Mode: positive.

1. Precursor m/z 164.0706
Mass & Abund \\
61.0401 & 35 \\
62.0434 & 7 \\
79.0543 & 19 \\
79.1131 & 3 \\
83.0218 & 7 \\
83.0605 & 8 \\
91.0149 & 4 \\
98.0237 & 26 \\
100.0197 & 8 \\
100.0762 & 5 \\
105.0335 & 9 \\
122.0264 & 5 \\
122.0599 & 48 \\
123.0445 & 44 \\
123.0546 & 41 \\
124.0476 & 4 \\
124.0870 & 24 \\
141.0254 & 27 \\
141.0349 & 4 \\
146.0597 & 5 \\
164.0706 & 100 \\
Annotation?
Precursor loses H2O to 146.0597, C2H2O to 122.0599. Fragments: 123.0445 C7H7O2+, 122.0599 C7H8NO+. Composition C9H10NO2+; not identified further. Observed at 1.8 min.

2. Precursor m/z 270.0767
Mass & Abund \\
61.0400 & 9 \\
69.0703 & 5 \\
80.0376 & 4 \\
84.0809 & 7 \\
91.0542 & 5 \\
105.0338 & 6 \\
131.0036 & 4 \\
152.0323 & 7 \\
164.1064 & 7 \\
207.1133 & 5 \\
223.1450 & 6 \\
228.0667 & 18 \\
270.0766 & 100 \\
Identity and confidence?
Precursor loses C2H2O to 228.0667. Likely formula C10H17NO4S ([M+Na]+, ion C10H17NNaO4S+). Another ion of the same compound would help confirm this. Observed at 1.8 min.

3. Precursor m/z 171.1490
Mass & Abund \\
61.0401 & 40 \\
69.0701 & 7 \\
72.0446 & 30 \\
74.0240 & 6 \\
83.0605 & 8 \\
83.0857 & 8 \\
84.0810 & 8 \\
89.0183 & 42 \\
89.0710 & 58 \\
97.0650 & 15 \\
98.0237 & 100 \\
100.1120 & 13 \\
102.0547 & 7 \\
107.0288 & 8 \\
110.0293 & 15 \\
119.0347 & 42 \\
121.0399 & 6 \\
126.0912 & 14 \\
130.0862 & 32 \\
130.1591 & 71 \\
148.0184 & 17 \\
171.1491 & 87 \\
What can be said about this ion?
Precursor loses C2H7N to 126.0912. Best ion formula, uncertain: C9H19N2O+. This scan alone may not settle the call. Some main peaks are unassigned, so the spectrum may be mixed. Observed at 1.8 min.

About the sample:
Organism or sample type: Rattus norvegicus
Acquired on: Q Exactive
Preparation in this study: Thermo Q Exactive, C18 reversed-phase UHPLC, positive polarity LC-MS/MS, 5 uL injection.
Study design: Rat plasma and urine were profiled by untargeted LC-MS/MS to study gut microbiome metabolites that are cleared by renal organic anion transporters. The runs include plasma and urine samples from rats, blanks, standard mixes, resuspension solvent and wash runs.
Material: urine
Method: C18 RP-UHPLC, Q Exactive, positive mode
MassIVE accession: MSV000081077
